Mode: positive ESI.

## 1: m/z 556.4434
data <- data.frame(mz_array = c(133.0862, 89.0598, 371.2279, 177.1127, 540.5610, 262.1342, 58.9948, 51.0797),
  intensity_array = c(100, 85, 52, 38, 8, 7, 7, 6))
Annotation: [M+NH4]+ of C28H58O9; probably Octaethylene glycol monododecyl ether, CCCCCCCCCCCCOCCOCCOCCOCCOCCOCCOCCOCCO or a near isomer. Class: Organooxygen compounds.
Candidates for C28H58O9 [M+NH4]+, with the chance of each: 0.75 Octaethylene glycol monododecyl ether, CCCCCCCCCCCCOCCOCCOCCOCCOCCOCCOCCOCCO; 0.25 other

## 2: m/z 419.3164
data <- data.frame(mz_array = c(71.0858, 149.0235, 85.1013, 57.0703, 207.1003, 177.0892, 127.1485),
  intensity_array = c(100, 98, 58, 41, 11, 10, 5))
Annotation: Small ions: 127.1485 C9H19+, 85.1013 C6H13+, 71.0858 C5H11+, 57.0703 C4H9+. Candidate ion formulas, none certain: C26H43O4+ 0.89. If right, neutral C26H42O4, [M+H]+. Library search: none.

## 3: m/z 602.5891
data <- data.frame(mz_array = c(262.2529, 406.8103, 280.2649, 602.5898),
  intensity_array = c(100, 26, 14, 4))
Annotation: Tentatively the lipid Cer 40:2;O2 (C40H77NO3, [M+H-H2O]+).

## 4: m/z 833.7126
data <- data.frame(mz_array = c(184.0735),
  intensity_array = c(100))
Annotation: Tentative composition C47H98N2O7P+.

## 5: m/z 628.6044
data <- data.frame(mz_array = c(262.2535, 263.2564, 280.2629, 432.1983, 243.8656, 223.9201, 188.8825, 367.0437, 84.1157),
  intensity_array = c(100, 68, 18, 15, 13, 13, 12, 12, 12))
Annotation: Composition C42H78NO2+; not identified further. Much of the strong signal is not assigned to this ion.

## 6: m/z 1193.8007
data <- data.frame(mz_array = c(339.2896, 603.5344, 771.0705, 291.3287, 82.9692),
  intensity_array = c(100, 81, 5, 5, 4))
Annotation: Tentatively CCCCCCCCC=CCCCCCCCC(=O)OCC(O)COP(=O)(O)OCC(O)COP(=O)(O)OCC(COC(=O)CCCCCCCC=CCCCCCCCC)OC(=O)CCCCCCCC=CCCCCCCCC or a related isomer (C63H118O16P2, [M+H]+). Class: Glycerophospholipids.
Candidates for C63H118O16P2 [M+H]+, with the chance of each: 0.39 CCCCCCCCC=CCCCCCCCC(=O)OCC(O)COP(=O)(O)OCC(O)COP(=O)(O)OCC(COC(=O)CCCCCCCC=CCCCCCCCC)OC(=O)CCCCCCCC=CCCCCCCCC; 0.08 CCCCCCC=CCCCCCCCCCC(=O)OCC(O)COP(=O)(O)OCC(O)COP(=O)(O)OCC(COC(=O)CCCCCCCCCC=CCCCCCC)OC(=O)CCCCCCCCCC=CCCCCCC; 0.03 CCCCCCC=CCCCCCCCCCC(=O)OCC(O)COP(=O)(O)OCC(O)COP(=O)(O)OCC(COC(=O)CCCCCCCCCC=CCCCCCC)OC(=O)CCCCCCCC=CCCCCCCCC; 0.50 other

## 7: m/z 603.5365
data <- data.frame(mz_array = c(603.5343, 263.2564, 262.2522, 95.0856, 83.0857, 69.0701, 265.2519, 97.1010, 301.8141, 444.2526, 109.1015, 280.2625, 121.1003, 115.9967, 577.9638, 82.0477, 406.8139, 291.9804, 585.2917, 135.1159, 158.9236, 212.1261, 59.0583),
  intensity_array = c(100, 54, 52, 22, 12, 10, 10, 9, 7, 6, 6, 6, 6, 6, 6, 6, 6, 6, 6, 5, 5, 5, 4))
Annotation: Composition C39H71O4+; not identified further. A better scan would help confirm this.

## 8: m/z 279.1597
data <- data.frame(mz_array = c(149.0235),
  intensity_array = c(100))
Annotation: Tentatively Dibutyl phthalate, CCCCOC(=O)c1ccccc1C(=O)OCCCC or a related isomer (C16H22O4, [M+H]+). Class: Benzene and substituted derivatives.
Candidates for C16H22O4 [M+H]+, with the chance of each: 0.41 Dibutyl phthalate, CCCCOC(=O)c1ccccc1C(=O)OCCCC; 0.06 Octyl hydrogen phthalate, CCCCCCCCOC(=O)c1ccccc1C(=O)O; 0.06 Butyl isobutyl phthalate, CCCCOC(=O)c1ccccc1C(=O)OCC(C)C; 0.04 Diisobutyl phthalate, CC(C)COC(=O)c1ccccc1C(=O)OCC(C)C; 0.43 other

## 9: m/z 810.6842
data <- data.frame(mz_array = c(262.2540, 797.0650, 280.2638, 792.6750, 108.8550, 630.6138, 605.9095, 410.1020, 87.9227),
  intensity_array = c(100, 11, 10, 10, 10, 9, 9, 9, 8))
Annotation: Precursor loses H2O to 792.6750. Probably HexCer 42:2;O2, C48H91NO8, as [M+H]+.

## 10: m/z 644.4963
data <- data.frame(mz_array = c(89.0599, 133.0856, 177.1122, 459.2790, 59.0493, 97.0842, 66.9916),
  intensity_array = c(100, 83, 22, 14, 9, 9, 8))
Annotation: C32H70NO11+; most likely C32H66O11 as [M+NH4]+. No structure assigned. Class: Organooxygen compounds.
Candidates for C32H66O11 [M+NH4]+, with the chance of each: 0.37 CCCCCCCCCCCCOCCOCCOCCOCCOCCOCCOCCOCCOCCOCCO; 0.06 CC(C)CC(C)CC(CC(C)C)OCCOCCOCCOCCOCCOCCOCCOCCOCCOCCO; 0.04 CCCCCCCCCCC(C)OCCOCCOCCOCCOCCOCCOCCOCCOCCOCCO (in silico); 0.53 other

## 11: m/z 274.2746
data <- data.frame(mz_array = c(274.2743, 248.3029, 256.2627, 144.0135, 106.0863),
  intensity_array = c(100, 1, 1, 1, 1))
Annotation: Precursor loses H2O to 256.2627. Composition C16H36NO2+; not identified further.

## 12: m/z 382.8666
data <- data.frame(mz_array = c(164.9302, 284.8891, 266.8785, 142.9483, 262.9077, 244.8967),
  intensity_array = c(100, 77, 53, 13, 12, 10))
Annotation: Reads as inorganic or metal-containing ion.

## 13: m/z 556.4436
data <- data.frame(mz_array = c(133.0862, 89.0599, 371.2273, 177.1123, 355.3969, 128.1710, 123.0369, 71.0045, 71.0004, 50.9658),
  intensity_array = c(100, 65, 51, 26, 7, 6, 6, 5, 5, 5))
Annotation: [M+NH4]+ of C28H58O9; probably Octaethylene glycol monododecyl ether, CCCCCCCCCCCCOCCOCCOCCOCCOCCOCCOCCOCCO or a near isomer. Class: Organooxygen compounds.
Candidates for C28H58O9 [M+NH4]+, with the chance of each: 0.75 Octaethylene glycol monododecyl ether, CCCCCCCCCCCCOCCOCCOCCOCCOCCOCCOCCOCCO; 0.25 other

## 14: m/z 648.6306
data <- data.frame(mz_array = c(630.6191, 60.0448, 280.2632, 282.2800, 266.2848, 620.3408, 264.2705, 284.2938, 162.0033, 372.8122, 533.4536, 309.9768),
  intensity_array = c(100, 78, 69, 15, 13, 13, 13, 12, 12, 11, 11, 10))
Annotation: Precursor loses H2O to 630.6191. C42H82NO3+; most likely C42H81NO3 as [M+H]+. No structure assigned.

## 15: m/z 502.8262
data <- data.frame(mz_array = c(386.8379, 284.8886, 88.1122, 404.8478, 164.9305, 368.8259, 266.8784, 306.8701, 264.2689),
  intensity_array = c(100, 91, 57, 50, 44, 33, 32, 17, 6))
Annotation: Reads as inorganic or metal-containing ion.

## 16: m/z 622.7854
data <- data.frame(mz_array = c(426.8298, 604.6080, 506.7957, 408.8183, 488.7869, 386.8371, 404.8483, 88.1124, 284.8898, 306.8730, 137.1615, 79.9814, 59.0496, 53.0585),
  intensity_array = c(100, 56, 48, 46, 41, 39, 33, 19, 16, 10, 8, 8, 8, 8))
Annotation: Reads as inorganic or metal-containing ion.

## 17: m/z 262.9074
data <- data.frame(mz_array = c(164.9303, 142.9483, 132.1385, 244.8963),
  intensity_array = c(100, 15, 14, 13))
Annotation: Reads as inorganic or metal-containing ion.

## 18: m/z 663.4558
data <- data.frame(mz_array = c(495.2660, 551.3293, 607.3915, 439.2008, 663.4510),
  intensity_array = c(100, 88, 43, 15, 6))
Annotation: Precursor loses C4H8 to 607.3915. Likely Tris(2,4-di-tert-butylphenyl)phosphate, CC(C)(C)c1ccc(OP(=O)(Oc2ccc(C(C)(C)C)cc2C(C)(C)C)Oc2ccc(C(C)(C)C)cc2C(C)(C)C)c(C(C)(C)C)c1 (C42H63O4P, [M+H]+). Class: Organic phosphoric acids and derivatives.
Candidates for C42H63O4P [M+H]+, with the chance of each: 0.80 Tris(2,4-di-tert-butylphenyl)phosphate, CC(C)(C)c1ccc(OP(=O)(Oc2ccc(C(C)(C)C)cc2C(C)(C)C)Oc2ccc(C(C)(C)C)cc2C(C)(C)C)c(C(C)(C)C)c1; 0.04 tris(3,5-ditert-butylphenyl) phosphate, CC(C)(C)c1cc(OP(=O)(Oc2cc(C(C)(C)C)cc(C(C)(C)C)c2)Oc2cc(C(C)(C)C)cc(C(C)(C)C)c2)cc(C(C)(C)C)c1; 0.16 other

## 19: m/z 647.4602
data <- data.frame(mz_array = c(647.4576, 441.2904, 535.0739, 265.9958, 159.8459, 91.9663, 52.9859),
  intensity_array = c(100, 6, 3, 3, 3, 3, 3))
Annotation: Tentatively Irgafos 168, CC(C)(C)c1ccc(OP(Oc2ccc(C(C)(C)C)cc2C(C)(C)C)Oc2ccc(C(C)(C)C)cc2C(C)(C)C)c(C(C)(C)C)c1 (C42H63O3P, [M+H]+).

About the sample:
Sample origin: Homo sapiens
Acquired on: Thermo Q Exactive Orbitrap
Strain: LNCaP AI
Method: positive polarity, reversed-phase C18
Material: LNCaP AI cells
Extract: butanol-methanol (1:1)
Run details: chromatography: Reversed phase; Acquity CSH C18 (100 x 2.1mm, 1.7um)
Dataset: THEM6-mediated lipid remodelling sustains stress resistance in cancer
